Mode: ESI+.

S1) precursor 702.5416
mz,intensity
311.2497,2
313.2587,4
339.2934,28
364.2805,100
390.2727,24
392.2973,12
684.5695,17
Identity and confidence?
Composition C39H77NO7P+; not identified further. This scan alone may not settle the call. Eluted at 1294 s.

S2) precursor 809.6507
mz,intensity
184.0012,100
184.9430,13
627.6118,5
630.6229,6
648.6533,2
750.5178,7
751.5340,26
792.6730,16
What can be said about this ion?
A weak lead: SM 42:4;O2, C47H89N2O6P, [M+H]+. This scan alone may not settle the call. Eluted at 1253 s.

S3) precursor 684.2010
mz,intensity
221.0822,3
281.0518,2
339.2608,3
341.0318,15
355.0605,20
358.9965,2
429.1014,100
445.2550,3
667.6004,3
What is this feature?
Reads as siloxane background ion. This scan alone may not settle the call. Eluted at 1296 s.

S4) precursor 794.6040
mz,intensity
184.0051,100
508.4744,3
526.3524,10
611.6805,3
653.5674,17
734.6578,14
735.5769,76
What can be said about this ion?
Best ion formula, uncertain: C46H85NO7P+. Much of the strong signal is not assigned to this ion. Eluted at 1282 s.

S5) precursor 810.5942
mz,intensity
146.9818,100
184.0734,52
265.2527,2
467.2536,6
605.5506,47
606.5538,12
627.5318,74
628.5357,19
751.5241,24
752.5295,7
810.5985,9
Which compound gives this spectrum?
Neutral losses: C3H9N to 751.5241. Composition C44H86NNaO8P+; not identified further. This scan alone may not settle the call. Eluted at 1308 s.

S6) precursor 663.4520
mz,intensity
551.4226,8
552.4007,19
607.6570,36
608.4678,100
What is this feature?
Composition C42H64O4P+; not identified further. This scan alone may not settle the call. Much of the strong signal is not assigned to this ion. Eluted at 1252 s.

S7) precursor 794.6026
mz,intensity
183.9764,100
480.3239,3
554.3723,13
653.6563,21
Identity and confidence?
A weak lead: PC 38:3, C46H86NO8P, [M+H-H2O]+. Eluted at 1248 s.

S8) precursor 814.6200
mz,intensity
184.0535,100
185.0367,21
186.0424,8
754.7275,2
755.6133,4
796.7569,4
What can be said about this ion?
Best ion formula, uncertain: C46H87NO8P+. What was isolated is the M+2 isotope of that ion. Eluted at 1299 s.

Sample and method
Mass spectrometer: LTQ Velos ETD
Method: LC-MS/MS lipidomics, positive mode
Run type: pooled QC
Title: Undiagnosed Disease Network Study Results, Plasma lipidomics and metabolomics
